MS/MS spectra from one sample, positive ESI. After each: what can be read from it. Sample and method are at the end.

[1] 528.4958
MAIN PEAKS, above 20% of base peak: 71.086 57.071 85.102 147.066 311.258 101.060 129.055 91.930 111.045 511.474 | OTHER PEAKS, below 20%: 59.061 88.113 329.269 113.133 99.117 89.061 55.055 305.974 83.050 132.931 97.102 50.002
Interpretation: Main product ions: 85.102 C6H13+, 71.086 C5H11+, 57.071 C4H9+. Ion C32H66NO4+, likely [M+NH4]+ of C32H62O4; structure open. Class: Fatty Acyls. Confidence 0.88. It comes off at 720 s.
Structure candidates for C32H62O4 [M+NH4]+, most likely first: bis(11-methyldodecyl) hexanedioate, CC(C)CCCCCCCCCCOC(=O)CCCCC(=O)OCCCCCCCCCCC(C)C, p=16%; ditridecyl hexanedioate, CCCCCCCCCCCCCOC(=O)CCCCC(=O)OCCCCCCCCCCCCC, p=12%; something else, p=72%

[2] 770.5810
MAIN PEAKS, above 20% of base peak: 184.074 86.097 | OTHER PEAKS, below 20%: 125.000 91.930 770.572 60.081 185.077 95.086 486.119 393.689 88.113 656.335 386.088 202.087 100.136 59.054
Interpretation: By mass alone: 86.097 C5H12N+, 60.081 C3H10N+. It comes off at 722 s.

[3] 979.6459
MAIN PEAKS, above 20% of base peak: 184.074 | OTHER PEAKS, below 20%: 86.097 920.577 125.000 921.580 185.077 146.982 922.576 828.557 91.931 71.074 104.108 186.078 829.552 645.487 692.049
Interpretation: Losses from the precursor: C3H9N to 920.577. By mass alone: 86.097 C5H12N+. It comes off at 722 s.

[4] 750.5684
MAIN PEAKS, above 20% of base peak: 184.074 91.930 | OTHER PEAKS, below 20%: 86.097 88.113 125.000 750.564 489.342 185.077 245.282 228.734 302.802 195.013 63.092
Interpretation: Tentative formulas, best first: C40H81NO9P+ 0.29. By mass alone: 88.113 C5H14N+, 86.097 C5H12N+. It comes off at 724 s.

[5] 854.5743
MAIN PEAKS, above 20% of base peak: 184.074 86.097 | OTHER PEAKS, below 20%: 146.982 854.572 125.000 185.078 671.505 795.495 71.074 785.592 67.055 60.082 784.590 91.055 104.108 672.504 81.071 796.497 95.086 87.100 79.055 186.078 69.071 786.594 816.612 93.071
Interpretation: Tentative composition C48H82NNaO8P+. Another ion of the same compound would help confirm this. Confidence 0.73. It comes off at 729 s.

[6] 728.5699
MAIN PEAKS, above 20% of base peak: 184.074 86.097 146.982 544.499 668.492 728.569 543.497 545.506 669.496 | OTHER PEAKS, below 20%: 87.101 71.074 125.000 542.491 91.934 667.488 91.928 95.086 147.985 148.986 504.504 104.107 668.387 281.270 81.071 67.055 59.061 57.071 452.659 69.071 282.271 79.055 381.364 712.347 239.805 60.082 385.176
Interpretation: Fragment formulas: 95.086 C7H11+, 86.097 C5H12N+. Tentative composition C40H79N3O6P+. Confidence 0.58. It comes off at 734 s.

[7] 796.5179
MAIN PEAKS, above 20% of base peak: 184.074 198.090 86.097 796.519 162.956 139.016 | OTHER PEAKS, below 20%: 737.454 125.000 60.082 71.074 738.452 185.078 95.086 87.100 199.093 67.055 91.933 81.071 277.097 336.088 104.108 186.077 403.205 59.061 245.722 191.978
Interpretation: By mass alone: 86.097 C5H12N+, 60.082 C3H10N+. It comes off at 744 s.

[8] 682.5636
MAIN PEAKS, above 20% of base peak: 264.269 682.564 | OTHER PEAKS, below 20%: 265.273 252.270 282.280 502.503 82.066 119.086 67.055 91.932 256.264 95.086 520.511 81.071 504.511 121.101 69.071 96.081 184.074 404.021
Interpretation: Tentative composition C40H76NO7+. Another ion of the same compound would help confirm this. Confidence 0.75. It comes off at 746 s.

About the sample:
Source: Homo sapiens
Acquired on: Q-Exactive
Preparation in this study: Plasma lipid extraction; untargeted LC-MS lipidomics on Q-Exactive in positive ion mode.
Material: plasma
Method: positive mode LC-MS, Q-Exactive
Clinical group: normal control
Study: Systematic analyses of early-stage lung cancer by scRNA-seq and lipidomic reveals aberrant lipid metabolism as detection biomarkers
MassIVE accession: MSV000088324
